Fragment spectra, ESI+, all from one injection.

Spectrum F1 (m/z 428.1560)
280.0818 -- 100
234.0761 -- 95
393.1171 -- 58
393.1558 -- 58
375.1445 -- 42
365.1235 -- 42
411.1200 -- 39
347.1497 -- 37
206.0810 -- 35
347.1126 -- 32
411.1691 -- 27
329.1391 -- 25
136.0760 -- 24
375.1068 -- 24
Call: Ion formula probably C19H26NO10+. Confidence 0.82. RT 4.0 min.
Peaks:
m/z 206.0810 C11H12NO3+
m/z 234.0761 C12H12NO4+ (C7H14O6 lost)
m/z 280.0818 C13H14NO6+ (C6H12O4 lost)
m/z 347.1126 C18H19O7+ (CH7NO3 lost)
m/z 365.1235 C18H21O8+ (CH5NO2 lost)
m/z 375.1068 C19H19O8+ (2 H2O + NH3 lost)
m/z 393.1171 C19H21O9+ (H2O + NH3 lost)

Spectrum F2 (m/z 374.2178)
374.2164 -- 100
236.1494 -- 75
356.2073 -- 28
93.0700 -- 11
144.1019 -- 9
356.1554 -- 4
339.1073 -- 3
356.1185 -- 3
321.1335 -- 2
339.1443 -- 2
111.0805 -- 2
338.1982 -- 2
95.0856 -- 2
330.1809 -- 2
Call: Tentatively the lipid LDGTS 8:2;O (C18H31NO7, [M+H]+). Confidence 0.53. RT 3.7 min.
Peaks:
m/z 93.0700 C7H9+
m/z 144.1019 C7H14NO2+
m/z 236.1494 C10H22NO5+ (C8H10O2 lost)
m/z 356.2073 C18H30NO6+ (H2O lost)
m/z 374.2164 precursor

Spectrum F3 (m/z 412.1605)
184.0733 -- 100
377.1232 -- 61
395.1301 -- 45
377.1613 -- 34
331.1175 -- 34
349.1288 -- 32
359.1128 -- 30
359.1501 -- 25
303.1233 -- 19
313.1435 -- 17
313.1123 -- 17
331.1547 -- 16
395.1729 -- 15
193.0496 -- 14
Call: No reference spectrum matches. No confident formula. Mass differences fit H2O + NH3 to 377.1232. RT 4.0 min.

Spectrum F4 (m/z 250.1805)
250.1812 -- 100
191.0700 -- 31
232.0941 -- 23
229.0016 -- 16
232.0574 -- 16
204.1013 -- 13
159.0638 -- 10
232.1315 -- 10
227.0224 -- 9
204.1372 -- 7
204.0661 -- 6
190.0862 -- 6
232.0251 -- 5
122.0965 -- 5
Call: Ion formula probably C15H24NO2+. A better scan would help confirm this. RT 3.5 min.

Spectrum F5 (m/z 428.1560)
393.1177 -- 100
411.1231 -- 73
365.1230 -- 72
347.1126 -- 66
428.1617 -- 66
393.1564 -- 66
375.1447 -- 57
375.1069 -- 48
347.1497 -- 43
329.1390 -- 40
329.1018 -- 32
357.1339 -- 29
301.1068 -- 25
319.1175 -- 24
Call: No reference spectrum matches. No confident formula. Mass differences fit H2O + NH3 to 393.1177. RT 3.8 min.

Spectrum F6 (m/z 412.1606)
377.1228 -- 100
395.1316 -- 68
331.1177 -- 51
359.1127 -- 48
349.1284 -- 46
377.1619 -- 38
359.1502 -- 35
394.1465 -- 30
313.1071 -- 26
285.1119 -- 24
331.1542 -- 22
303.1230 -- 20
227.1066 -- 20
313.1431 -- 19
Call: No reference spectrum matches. No confident formula. Mass differences fit H2O + NH3 to 377.1228. RT 3.8 min.

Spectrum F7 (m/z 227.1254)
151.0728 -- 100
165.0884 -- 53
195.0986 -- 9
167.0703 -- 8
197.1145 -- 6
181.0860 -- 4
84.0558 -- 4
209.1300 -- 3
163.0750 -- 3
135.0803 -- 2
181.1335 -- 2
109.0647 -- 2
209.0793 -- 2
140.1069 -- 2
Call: Ion formula probably C10H20NaO4+. The call may need more than this one scan. Confidence 0.74. RT 3.1 min.
Peaks:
m/z 151.0728 C7H12NaO2+ (C3H8O2 lost)
m/z 165.0884 C8H14NaO2+ (C2H6O2 lost)
m/z 195.0986 C9H16NaO3+ (CH4O lost)
m/z 197.1145 C9H18NaO3+ (CH2O lost)

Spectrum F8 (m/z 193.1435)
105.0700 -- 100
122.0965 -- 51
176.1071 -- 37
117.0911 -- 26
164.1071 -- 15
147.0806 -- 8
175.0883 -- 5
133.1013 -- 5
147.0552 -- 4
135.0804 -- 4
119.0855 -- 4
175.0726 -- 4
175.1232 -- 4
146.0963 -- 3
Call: Likely formula C9H20O4 ([M+H]+, ion C9H21O4+). Confidence 0.79. RT 3.4 min.
Peaks:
m/z 105.0700 C8H9+ (CH12O4 lost)
m/z 117.0911 C6H13O2+ (C3H8O2 lost)

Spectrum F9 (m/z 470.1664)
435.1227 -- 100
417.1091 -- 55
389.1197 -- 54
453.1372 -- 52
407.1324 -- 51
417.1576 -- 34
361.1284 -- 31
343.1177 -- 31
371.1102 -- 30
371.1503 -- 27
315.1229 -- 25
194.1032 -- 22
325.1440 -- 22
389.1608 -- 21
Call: The ion is C21H28NO11+. Confidence 0.98. RT 3.7 min.
Peaks:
m/z 194.1032 C7H16NO5+
m/z 315.1229 C18H19O5+ (C3H9NO6 lost)
m/z 325.1440 C20H21O4+ (CH7NO7 lost)
m/z 343.1177 C19H19O6+ (C2H9NO5 lost)
m/z 361.1284 C19H21O7+ (C2H7NO4 lost)
m/z 407.1324 C20H23O9+ (CH5NO2 lost)

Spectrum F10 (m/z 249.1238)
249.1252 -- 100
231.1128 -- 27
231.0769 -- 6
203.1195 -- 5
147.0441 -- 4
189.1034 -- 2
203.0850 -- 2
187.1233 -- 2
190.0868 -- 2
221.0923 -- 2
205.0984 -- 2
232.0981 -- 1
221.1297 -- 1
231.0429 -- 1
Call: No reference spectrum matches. Tentative formulas, best first: C13H17N2O3+, score 0.90. If right, neutral C13H16N2O3, [M+H]+. Under C13H17N2O3+: fragments: 231.1128 C13H15N2O2+, 221.0923 C11H13N2O3+, 190.0868 C11H12NO2+, 187.1233 C12H15N2+, 147.0441 C9H7O2+. Mass differences fit H2O to 231.1128. RT 2.7 min.

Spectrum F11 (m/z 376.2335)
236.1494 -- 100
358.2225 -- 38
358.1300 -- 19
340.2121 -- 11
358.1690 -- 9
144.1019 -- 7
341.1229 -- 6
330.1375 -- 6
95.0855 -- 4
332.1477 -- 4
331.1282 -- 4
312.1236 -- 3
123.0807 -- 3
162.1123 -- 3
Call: Tentatively the lipid LDGTS 8:1;O (C18H33NO7, [M+H]+). Confidence 0.62. RT 3.4 min.
Peaks:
m/z 95.0855 C7H11+
m/z 144.1019 C7H14NO2+
m/z 236.1494 C10H22NO5+ (C8H12O2 lost)
m/z 340.2121 C18H30NO5+ (2 H2O lost)
m/z 358.2225 C18H32NO6+ (H2O lost)

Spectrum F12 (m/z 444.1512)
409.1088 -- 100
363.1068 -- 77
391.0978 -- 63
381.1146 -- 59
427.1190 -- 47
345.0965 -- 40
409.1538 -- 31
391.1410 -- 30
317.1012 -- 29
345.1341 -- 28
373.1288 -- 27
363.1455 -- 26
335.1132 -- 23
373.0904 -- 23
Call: Ion formula probably C19H26NO11+. A better scan would help confirm this. RT 2.9 min.

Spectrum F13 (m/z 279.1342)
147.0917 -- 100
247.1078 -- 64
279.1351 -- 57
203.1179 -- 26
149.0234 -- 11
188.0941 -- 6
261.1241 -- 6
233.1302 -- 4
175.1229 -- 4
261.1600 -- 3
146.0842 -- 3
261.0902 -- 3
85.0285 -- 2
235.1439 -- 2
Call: [M+H]+ of C14H18N2O4; best candidate, uncertain: alpha-ribazole, Cc1cc2ncn(C3OC(CO)C(O)C3O)c2cc1C. Likely class: Nucleoside and nucleotide analogues. Confidence 0.68. RT 3.3 min.
Peaks:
m/z 147.0917 C9H11N2+ (C5H8O4 lost)
m/z 149.0234 C8H5O3+ (C6H14N2O lost)
m/z 203.1179 C12H15N2O+ (C2H4O3 lost)
m/z 247.1078 C13H15N2O3+ (CH4O lost)
m/z 261.1241 C14H17N2O3+ (H2O lost)
m/z 279.1351 precursor
Possible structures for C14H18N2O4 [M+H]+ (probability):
0.68 alpha-ribazole, Cc1cc2ncn(C3OC(CO)C(O)C3O)c2cc1C
0.32 something else

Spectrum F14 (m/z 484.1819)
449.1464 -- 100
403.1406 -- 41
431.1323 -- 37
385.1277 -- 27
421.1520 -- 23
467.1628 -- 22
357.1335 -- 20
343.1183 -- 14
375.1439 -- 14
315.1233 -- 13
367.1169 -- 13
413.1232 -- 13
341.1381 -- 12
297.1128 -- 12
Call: Likely formula C22H26O11 ([M+NH4]+, ion C22H30NO11+). RT 3.9 min.

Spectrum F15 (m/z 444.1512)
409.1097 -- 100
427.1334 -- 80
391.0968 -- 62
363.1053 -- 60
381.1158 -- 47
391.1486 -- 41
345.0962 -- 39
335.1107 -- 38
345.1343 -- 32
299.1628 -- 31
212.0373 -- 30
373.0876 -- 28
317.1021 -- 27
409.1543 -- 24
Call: Ion formula probably C19H26NO11+. A better scan would help confirm this. RT 2.8 min.

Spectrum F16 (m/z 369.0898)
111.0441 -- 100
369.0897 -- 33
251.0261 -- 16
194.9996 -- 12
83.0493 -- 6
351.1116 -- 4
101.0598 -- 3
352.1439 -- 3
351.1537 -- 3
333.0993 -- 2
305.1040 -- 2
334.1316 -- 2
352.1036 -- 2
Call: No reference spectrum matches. Tentative formulas, best first: C20H18O5P+, score 0.13. Low-mass fragments fit 111.0441 C6H7O2+, 83.0493 C5H7O+. RT 2.9 min.

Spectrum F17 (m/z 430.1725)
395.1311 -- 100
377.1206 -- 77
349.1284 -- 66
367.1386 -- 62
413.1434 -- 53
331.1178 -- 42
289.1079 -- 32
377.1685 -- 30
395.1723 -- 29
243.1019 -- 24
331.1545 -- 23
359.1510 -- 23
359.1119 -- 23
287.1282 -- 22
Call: The ion is C19H28NO10+. Confidence 1.00. RT 4.0 min.
Peaks:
m/z 287.1282 C17H19O4+ (C2H9NO6 lost)
m/z 289.1079 C16H17O5+ (C3H11NO5 lost)
m/z 331.1178 C18H19O6+ (CH9NO4 lost)
m/z 349.1284 C18H21O7+ (CH7NO3 lost)
m/z 359.1119 C19H19O7+ (H9NO3 lost)
m/z 367.1386 C18H23O8+ (CH5NO2 lost)
m/z 377.1685 C16H27NO9+•
m/z 413.1434 C19H25O10+ (NH3 lost)

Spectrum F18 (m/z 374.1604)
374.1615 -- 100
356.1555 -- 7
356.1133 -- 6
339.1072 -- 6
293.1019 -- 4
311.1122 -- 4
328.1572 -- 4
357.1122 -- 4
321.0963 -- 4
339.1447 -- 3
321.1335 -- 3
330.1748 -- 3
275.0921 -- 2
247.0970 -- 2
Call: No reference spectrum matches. No confident formula. RT 3.2 min.

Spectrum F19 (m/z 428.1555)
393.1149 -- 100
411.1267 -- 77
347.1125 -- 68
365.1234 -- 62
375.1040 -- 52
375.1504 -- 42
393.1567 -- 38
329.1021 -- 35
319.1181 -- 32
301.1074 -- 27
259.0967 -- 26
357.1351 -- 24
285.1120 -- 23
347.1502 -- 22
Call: Likely formula C19H22O10 ([M+NH4]+, ion C19H26NO10+). Confidence 0.88. RT 3.3 min.
Peaks:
m/z 259.0967 C15H15O4+ (C4H11NO6 lost)
m/z 285.1120 C17H17O4+ (C2H9NO6 lost)
m/z 301.1074 C17H17O5+ (C2H9NO5 lost)
m/z 319.1181 C17H19O6+ (C2H7NO4 lost)
m/z 329.1021 C18H17O6+ (CH9NO4 lost)
m/z 347.1125 C18H19O7+ (CH7NO3 lost)
m/z 365.1234 C18H21O8+ (CH5NO2 lost)

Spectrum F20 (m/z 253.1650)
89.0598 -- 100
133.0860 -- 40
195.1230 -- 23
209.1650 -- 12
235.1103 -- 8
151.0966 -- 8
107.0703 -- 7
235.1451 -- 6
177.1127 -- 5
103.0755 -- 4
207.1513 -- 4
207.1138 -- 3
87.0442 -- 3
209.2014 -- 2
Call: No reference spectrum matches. Tentative formulas, best first: C11H25O6+, score 0.75. If right, neutral C11H24O6, [M+H]+. Under C11H25O6+: fragment formulas: 195.1230 C8H19O5+, 177.1127 C8H17O4+, 151.0966 C6H15O4+, 133.0860 C6H13O3+, 107.0703 C4H11O3+, 103.0755 C5H11O2+, 89.0598 C4H9O2+. RT 3.0 min.

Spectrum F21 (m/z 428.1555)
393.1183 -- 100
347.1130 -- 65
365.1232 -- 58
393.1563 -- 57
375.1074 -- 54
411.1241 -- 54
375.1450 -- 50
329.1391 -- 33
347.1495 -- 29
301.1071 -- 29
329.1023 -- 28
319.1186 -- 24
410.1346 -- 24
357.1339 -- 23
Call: Likely formula C19H22O10 ([M+NH4]+, ion C19H26NO10+). Confidence 0.89. RT 3.6 min.
Peaks:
m/z 301.1071 C17H17O5+ (C2H9NO5 lost)
m/z 319.1186 C17H19O6+ (C2H7NO4 lost)
m/z 329.1023 C18H17O6+ (CH9NO4 lost)
m/z 347.1130 C18H19O7+ (CH7NO3 lost)
m/z 365.1232 C18H21O8+ (CH5NO2 lost)
m/z 375.1074 C19H19O8+ (2 H2O + NH3 lost)
m/z 393.1183 C19H21O9+ (H2O + NH3 lost)

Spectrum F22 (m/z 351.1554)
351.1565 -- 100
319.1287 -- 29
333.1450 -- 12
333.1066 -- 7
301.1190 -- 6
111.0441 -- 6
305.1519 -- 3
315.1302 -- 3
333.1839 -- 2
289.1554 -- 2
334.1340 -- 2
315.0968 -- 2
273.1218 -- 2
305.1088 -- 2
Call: Ion formula probably C17H23N2O6+. Confidence 0.85. RT 3.0 min.
Peaks:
m/z 111.0441 C6H7O2+
m/z 289.1554 C16H21N2O3+ (CH2O3 lost)
m/z 301.1190 C16H17N2O4+ (CH6O2 lost)
m/z 319.1287 C16H19N2O5+ (CH4O lost)
m/z 333.1450 C17H21N2O5+ (H2O lost)
m/z 351.1565 precursor

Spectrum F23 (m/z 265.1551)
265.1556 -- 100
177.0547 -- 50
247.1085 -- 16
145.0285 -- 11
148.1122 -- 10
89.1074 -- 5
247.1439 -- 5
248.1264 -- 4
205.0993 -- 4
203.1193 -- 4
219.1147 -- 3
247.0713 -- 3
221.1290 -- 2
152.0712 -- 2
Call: [M+H]+ of C14H20N2O3, probably Feruloylputrescine, COc1cc(C=CC(=O)NCCCCN)ccc1O. Likely class: Cinnamic acids and derivatives. Confidence 0.74. RT 2.7 min.
Peaks:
m/z 89.1074 C4H13N2+ (C10H8O3 lost)
m/z 145.0285 C9H5O2+ (C5H16N2O lost)
m/z 148.1122 C10H14N+ (C4H7NO3 lost)
m/z 152.0712 C8H10NO2+ (C6H11NO lost)
m/z 177.0547 C10H9O3+ feruloyl acylium
m/z 221.1290 C12H17N2O2+ (C2H4O lost)
m/z 247.1439 C14H19N2O2+ (H2O lost)
m/z 265.1556 precursor
Possible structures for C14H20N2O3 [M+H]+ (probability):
0.74 Feruloylputrescine, COc1cc(C=CC(=O)NCCCCN)ccc1O
0.03 COc1ccc(C=CC(=O)NCCCCN)cc1O
0.23 something else

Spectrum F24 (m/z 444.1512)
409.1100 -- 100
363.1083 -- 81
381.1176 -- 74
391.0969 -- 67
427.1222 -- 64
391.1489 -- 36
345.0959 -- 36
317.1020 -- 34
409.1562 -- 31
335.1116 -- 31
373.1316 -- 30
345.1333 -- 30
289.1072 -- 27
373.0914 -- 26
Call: Likely formula C19H22O11 ([M+NH4]+, ion C19H26NO11+). Confidence 0.96. RT 2.7 min.
Peaks:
m/z 289.1072 C16H17O5+ (C3H9NO6 lost)
m/z 317.1020 C17H17O6+ (C2H9NO5 lost)
m/z 335.1116 C17H19O7+ (C2H7NO4 lost)
m/z 345.0959 C18H17O7+ (CH9NO4 lost)
m/z 363.1083 C18H19O8+ (CH7NO3 lost)
m/z 373.0914 C19H17O8+ (H9NO3 lost)
m/z 381.1176 C18H21O9+ (CH5NO2 lost)
m/z 427.1222 C19H23O11+ (NH3 lost)

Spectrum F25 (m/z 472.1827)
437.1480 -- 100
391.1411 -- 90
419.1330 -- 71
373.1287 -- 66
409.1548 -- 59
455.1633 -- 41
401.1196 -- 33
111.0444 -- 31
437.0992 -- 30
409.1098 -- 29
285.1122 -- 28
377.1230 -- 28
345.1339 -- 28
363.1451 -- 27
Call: Likely formula C21H26O11 ([M+NH4]+, ion C21H30NO11+). Confidence 0.92. RT 3.8 min.
Peaks:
m/z 111.0444 C6H7O2+
m/z 345.1339 C19H21O6+ (C2H9NO5 lost)
m/z 373.1287 C20H21O7+ (CH9NO4 lost)
m/z 377.1230 C19H21O8+ (C2H9NO3 lost)
m/z 419.1330 C21H23O9+ (2 H2O + NH3 lost)

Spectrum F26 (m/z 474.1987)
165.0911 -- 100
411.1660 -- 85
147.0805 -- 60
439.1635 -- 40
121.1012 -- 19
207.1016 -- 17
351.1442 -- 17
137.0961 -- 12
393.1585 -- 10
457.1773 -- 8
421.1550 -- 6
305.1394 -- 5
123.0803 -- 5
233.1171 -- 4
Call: Ion formula probably C21H32NO11+. Confidence 0.79. RT 3.9 min.
Peaks:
m/z 123.0803 C8H11O+
m/z 137.0961 C9H13O+
m/z 147.0805 C10H11O+
m/z 165.0911 C10H13O2+
m/z 207.1016 C12H15O3+
m/z 233.1171 C14H17O3+
m/z 305.1394 C17H21O5+ (C4H11NO6 lost)
m/z 351.1442 C18H23O7+ (C3H9NO4 lost)
m/z 411.1660 C20H27O9+ (CH5NO2 lost)

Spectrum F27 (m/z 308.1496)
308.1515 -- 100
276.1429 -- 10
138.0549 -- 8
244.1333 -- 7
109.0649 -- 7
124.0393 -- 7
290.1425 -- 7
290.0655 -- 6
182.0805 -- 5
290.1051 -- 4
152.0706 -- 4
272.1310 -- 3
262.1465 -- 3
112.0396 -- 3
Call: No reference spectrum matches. No confident formula. Mass differences fit CH2O2 + H2O to 244.1333. Low-mass fragments fit 152.0706 C8H10NO2+, 138.0549 C7H8NO2+, 124.0393 C6H6NO2+, 112.0396 C5H6NO2+, 109.0649 C7H9O+. RT 3.9 min.

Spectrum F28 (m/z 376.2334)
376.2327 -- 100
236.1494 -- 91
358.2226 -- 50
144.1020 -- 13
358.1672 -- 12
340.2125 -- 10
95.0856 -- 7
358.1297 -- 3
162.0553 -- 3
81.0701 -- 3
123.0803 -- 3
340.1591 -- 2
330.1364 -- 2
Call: Tentatively the lipid LDGTS 8:1;O (C18H33NO7, [M+H]+). Confidence 0.65. RT 3.6 min.
Peaks:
m/z 95.0856 C7H11+
m/z 144.1020 C7H14NO2+
m/z 236.1494 C10H22NO5+ (C8H12O2 lost)
m/z 340.2125 C18H30NO5+ (2 H2O lost)
m/z 358.2226 C18H32NO6+ (H2O lost)
m/z 376.2327 precursor

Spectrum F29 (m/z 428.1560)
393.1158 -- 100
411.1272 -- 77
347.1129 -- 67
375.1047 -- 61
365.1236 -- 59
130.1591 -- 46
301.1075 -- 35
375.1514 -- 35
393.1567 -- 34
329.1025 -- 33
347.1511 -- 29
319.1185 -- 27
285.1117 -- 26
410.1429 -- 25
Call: The ion is C19H26NO10+. Confidence 0.99. RT 3.2 min.
Peaks:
m/z 285.1117 C17H17O4+ (C2H9NO6 lost)
m/z 301.1075 C17H17O5+ (C2H9NO5 lost)
m/z 319.1185 C17H19O6+ (C2H7NO4 lost)
m/z 329.1025 C18H17O6+ (CH9NO4 lost)
m/z 347.1129 C18H19O7+ (CH7NO3 lost)
m/z 365.1236 C18H21O8+ (CH5NO2 lost)
m/z 375.1514 C16H25NO9+•
m/z 411.1272 C19H23O10+ (NH3 lost)

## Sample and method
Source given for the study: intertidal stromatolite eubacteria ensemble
Acquired on: Q Exactive
Study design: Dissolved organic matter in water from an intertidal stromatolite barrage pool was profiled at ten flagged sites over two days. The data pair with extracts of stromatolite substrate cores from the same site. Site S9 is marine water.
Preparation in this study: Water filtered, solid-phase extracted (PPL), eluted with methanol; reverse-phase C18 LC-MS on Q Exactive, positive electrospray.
This injection: extract: methanol (100%); site: S4; setting: stromatolite barrage pool; method: C18 reverse phase, positive ESI, Q Exactive; material: pool water (dissolved organic matter)
Study: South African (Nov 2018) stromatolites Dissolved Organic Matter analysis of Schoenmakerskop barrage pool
